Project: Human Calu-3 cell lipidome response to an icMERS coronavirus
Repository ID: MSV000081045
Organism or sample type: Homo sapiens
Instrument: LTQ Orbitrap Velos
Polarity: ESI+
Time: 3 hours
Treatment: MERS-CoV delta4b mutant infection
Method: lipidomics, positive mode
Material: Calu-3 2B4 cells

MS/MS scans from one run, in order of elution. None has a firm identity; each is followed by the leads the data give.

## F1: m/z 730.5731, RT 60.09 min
266.3019=2.9; 313.3379=1.1; 339.3531=10.5; 364.3564=100.0 "C24H46NO+"; 367.3461=36.9; 392.3339=46.2; 418.3632=6.9; 589.6321=2.3; 712.7060=17.7
-> Ion formula C41H81NO7P+; adduct and structure open. A better scan would help confirm this.

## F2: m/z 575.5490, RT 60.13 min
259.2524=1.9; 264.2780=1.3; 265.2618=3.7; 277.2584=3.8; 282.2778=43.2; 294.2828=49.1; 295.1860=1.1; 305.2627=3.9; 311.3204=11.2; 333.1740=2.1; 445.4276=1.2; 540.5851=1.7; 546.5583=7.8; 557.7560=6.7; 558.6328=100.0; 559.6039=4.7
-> Ion formula C37H71N2O2+; adduct and structure open. A better scan would help confirm this. Some main peaks are unassigned, so the spectrum may be mixed.

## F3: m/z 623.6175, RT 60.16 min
267.3018=5.1; 281.2955=49.6 "C18H37N2+"; 282.2792=78.6 "C18H36NO+"; 283.2883=5.5; 296.2950=19.9 "C19H38NO+"; 299.3059=98.2 "C18H39N2O+"; 309.3264=45.8 "C20H41N2+"; 310.3105=100.0 "C20H40NO+"; 327.3372=95.8 "C20H43N2O+"; 328.3407=13.4; 339.3425=11.2; 356.0583=4.9; 357.3517=11.8; 381.7741=5.0; 511.3879=5.3; 531.6375=5.2; 565.5668=49.3 "C36H73N2O2+ loss of C2H6N2"; 566.5680=7.6
-> Ion formula probably C38H79N4O2+. A better scan would help confirm this.
Possible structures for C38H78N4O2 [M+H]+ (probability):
  CCCCCCCCCCCCCCCC(=O)NCCNCCNCCNC(=O)CCCCCCCCCCCCCCC 0.27
  none of these 0.73

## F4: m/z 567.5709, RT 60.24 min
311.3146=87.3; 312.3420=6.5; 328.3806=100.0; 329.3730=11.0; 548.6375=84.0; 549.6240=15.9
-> Ion formula probably C36H73N2O2+. What was isolated is the M+2 isotope of that ion.

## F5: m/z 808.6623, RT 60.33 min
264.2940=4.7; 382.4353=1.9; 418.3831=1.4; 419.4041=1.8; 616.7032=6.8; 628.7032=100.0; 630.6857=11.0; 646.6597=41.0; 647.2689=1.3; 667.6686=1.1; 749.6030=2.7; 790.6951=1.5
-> Ion formula C48H90NO8+; adduct and structure open. A better scan would help confirm this. Some main peaks are unassigned, so the spectrum may be mixed.

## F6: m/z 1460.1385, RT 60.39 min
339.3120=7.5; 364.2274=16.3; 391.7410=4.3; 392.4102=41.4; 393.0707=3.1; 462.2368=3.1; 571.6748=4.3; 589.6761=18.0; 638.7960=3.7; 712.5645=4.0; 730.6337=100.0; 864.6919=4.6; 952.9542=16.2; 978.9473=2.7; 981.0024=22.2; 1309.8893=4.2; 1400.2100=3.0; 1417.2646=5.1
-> Ion formula probably C82H161N2O14P2+. This ion alone may not settle the call. Some main peaks are unassigned, so the spectrum may be mixed.

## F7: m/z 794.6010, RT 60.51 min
93.0696=4.4 "C7H9+"; 95.0854=10.5 "C7H11+"; 97.0646=5.8 "C6H9O+"; 97.1010=5.2 "C7H13+"; 107.0854=4.7 "C8H11+"; 109.1011=6.8 "C8H13+"; 121.1012=7.9 "C9H13+"; 123.1169=3.2; 135.1170=6.7 "C10H15+"; 146.9819=100.0 "C2H5NaO4P+"; 184.0734=49.7; 231.9525=2.7; 279.2684=4.4 "C19H35O+"; 307.2997=29.7 "C21H39O+"; 347.1734=2.9; 589.5562=3.1; 611.5380=3.5; 735.5304=7.5 "C41H77NaO7P+ loss of C3H9N"
-> A weak lead: PC O-36:2, C44H86NO7P, [M+Na]+.

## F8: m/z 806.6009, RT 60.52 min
124.9999=1.3; 164.0083=5.9; 184.0733=100.0 "C5H15NO4P+"; 185.0771=8.0; 186.0781=1.4; 283.2618=1.4; 385.2735=1.9; 386.2763=3.2; 387.2809=2.5; 389.3052=3.3; 392.2928=1.8; 415.3206=12.8 "C27H43O3+"; 642.5894=2.7; 643.5937=2.0; 664.5685=3.1; 665.5811=2.3; 762.5473=10.3; 763.5507=6.4
-> Ion formula probably C47H85NO7P+. A better scan would help confirm this.

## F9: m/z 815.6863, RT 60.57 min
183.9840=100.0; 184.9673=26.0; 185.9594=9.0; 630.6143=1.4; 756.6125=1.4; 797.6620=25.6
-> Ion formula probably C47H94N2O6P+. What was isolated is the M+2 isotope of that ion.

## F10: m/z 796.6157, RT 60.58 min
146.9821=21.5 "C2H5NaO4P+"; 184.0736=41.3; 185.0772=1.3; 591.5717=28.0; 592.5752=5.6; 613.5541=13.7; 614.5579=2.8; 737.5464=100.0 "C41H79NaO7P+ loss of C3H9N"; 738.5499=21.4; 796.6188=29.6 "C44H88NNaO7P+ (precursor)"
-> Ion formula probably C44H88NNaO7P+. Likely class: Glycerophospholipids.

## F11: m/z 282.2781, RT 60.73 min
95.0854=7.9 "C7H11+"; 97.1010=12.3 "C7H13+"; 100.0755=5.6 "C5H10NO+"; 109.1012=6.6 "C8H13+"; 111.0805=4.6 "C7H11O+"; 111.1168=9.5 "C8H15+"; 114.0914=9.6 "C6H12NO+"; 121.1013=6.7 "C9H13+"; 128.1071=8.4 "C7H14NO+"; 135.1170=11.2 "C10H15+"; 142.1229=6.5 "C8H16NO+"; 149.1327=9.8 "C11H17+"; 156.1385=4.9 "C9H18NO+"; 163.1483=7.1; 177.1639=4.6; 247.2424=35.7 "C18H31+ loss of H2O + NH3"; 265.2529=30.8 "C18H33O+ loss of NH3"; 282.2794=100.0 "C18H36NO+ (precursor)"
-> A weak lead: FA 18:1 amide, C18H35NO, [M+H]+.

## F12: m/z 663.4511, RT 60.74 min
439.2038=12.8 "C26H32O4P+"; 495.2662=100.0 "C30H40O4P+"; 551.3289=72.0 "C34H48O4P+"; 607.3914=21.8 "C38H56O4P+ loss of C4H8"; 663.4558=2.5 "C42H64O4P+ (precursor)"
-> Likely Tris(2,4-di-tert-butylphenyl)phosphate, CC(C)(C)c1ccc(OP(=O)(Oc2ccc(C(C)(C)C)cc2C(C)(C)C)Oc2ccc(C(C)(C)C)cc2C(C)(C)C)c(C(C)(C)C)c1 or a close isomer (C42H63O4P, [M+H]+).
Possible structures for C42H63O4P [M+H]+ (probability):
  Tris(2,4-di-tert-butylphenyl)phosphate, CC(C)(C)c1ccc(OP(=O)(Oc2ccc(C(C)(C)C)cc2C(C)(C)C)Oc2ccc(C(C)(C)C)cc2C(C)(C)C)c(C(C)(C)C)c1 0.40
  tris(3,5-ditert-butylphenyl) phosphate, CC(C)(C)c1cc(OP(=O)(Oc2cc(C(C)(C)C)cc(C(C)(C)C)c2)Oc2cc(C(C)(C)C)cc(C(C)(C)C)c2)cc(C(C)(C)C)c1 0.04
  none of these 0.56

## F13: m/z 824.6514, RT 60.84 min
183.9554=100.0; 184.9191=3.1; 510.4014=2.2; 529.9817=1.2; 619.7233=1.5; 625.5997=1.8; 639.6771=2.1; 641.6275=9.1; 682.6796=1.7; 683.6475=74.8 "C43H88O3P+"; 726.7206=1.6; 763.6357=2.6; 764.6402=27.9; 765.6133=72.9 "C46H86O6P+ loss of C2H5NO"; 806.7325=1.8; 815.4335=2.2; 816.1359=4.6
-> Ion formula probably C48H91NO7P+. A better scan would help confirm this.

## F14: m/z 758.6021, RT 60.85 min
97.1010=4.6 "C7H13+"; 111.1168=2.9; 184.0734=100.0 "C5H15NO4P+"; 339.2898=9.0 "C21H39O3+"; 340.2932=12.9; 341.2958=6.6; 365.2668=2.9; 365.2978=2.2; 366.3077=3.4; 367.3204=10.5 "C23H43O3+"; 368.3244=16.9; 369.3270=10.8; 391.2805=2.7; 393.3366=8.8 "C25H45O3+"; 394.3401=17.2; 395.3430=13.3; 419.3118=2.3; 617.5867=29.9 "C41H77O3+"
-> Ion formula probably C43H85NO7P+. Likely class: Glycerophospholipids.

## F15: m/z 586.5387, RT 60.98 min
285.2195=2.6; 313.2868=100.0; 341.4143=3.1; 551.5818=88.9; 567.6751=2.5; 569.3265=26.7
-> Ion formula probably C35H72NO5+. A better scan would help confirm this. Some main peaks are unassigned, so the spectrum may be mixed.

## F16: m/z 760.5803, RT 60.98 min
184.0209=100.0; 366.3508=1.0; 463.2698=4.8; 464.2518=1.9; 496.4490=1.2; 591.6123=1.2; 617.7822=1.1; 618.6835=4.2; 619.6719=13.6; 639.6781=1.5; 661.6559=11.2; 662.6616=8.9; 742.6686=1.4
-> Ion formula probably C42H83NO8P+. A better scan would help confirm this.

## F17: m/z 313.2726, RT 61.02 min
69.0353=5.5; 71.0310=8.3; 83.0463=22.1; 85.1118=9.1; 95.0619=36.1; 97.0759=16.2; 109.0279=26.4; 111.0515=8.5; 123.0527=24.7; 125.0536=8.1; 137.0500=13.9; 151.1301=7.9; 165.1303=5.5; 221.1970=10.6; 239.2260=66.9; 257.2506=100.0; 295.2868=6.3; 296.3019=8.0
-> Ion formula probably C19H37O3+. A better scan would help confirm this. Some main peaks are unassigned, so the spectrum may be mixed.

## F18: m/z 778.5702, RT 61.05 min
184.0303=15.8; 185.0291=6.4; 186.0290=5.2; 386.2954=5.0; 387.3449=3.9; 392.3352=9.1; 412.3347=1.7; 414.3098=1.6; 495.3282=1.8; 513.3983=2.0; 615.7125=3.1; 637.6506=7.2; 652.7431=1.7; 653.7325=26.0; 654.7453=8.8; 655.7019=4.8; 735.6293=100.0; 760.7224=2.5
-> Ion formula probably C43H82NNaO7P+. A better scan would help confirm this. Some main peaks are unassigned, so the spectrum may be mixed.

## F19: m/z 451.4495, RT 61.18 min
95.0854=11.3 "C7H11+"; 97.1011=9.8 "C7H13+"; 103.0753=2.7 "C5H11O2+"; 109.1012=9.0 "C8H13+"; 111.1168=5.9 "C8H15+"; 123.1169=6.8 "C9H15+"; 125.1327=2.8 "C9H17+"; 135.1170=3.2 "C10H15+"; 137.1327=3.8 "C10H17+"; 139.1120=3.4 "C9H15O+"; 149.1327=3.4 "C11H17+"; 153.1277=3.3 "C10H17O+"; 163.1484=2.7 "C12H19+"; 377.3784=2.9 "C26H49O+ loss of C4H10O"; 379.3939=2.7 "C26H51O+ loss of C4H8O"; 397.4043=57.6 "C26H53O2+ loss of C4H6"; 398.4081=11.5; 451.4514=100.0 "C30H59O2+ (precursor)"
-> Ion formula probably C30H59O2+. This ion alone may not settle the call.

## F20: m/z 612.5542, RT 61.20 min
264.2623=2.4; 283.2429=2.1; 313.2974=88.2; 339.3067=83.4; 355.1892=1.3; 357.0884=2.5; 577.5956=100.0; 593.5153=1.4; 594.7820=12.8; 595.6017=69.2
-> Likely inorganic or metal-containing ion.

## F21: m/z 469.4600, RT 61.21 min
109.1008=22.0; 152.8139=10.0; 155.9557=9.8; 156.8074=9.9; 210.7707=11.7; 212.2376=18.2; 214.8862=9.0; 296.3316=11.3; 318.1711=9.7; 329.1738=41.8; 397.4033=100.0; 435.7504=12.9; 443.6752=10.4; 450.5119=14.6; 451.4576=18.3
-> Ion formula probably C30H61O3+.

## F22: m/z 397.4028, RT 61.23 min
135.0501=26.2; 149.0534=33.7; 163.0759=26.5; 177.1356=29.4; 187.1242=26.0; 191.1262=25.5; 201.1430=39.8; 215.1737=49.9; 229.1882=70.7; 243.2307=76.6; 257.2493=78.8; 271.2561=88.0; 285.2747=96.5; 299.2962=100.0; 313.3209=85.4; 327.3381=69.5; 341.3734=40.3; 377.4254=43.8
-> Ion formula probably C26H53O2+. Some main peaks are unassigned, so the spectrum may be mixed.

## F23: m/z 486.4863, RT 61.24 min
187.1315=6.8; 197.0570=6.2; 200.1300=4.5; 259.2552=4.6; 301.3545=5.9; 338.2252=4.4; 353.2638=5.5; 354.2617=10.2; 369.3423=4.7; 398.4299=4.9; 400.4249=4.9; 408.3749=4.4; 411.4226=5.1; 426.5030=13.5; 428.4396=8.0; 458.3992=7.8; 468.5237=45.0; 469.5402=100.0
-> Ion formula probably C30H64NO3+. A better scan would help confirm this. Some main peaks are unassigned, so the spectrum may be mixed.

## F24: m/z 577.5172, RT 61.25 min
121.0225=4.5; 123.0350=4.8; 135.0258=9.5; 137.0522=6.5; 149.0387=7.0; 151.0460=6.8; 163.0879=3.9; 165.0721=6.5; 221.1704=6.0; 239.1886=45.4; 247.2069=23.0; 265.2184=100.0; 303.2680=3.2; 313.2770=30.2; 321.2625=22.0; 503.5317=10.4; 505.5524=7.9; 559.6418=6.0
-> Ion formula probably C37H69O4+. A better scan would help confirm this.

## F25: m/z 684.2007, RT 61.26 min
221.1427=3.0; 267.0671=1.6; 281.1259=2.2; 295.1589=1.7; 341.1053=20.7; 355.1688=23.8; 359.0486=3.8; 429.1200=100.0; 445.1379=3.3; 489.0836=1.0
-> Likely siloxane background ion. A better scan would help confirm this.
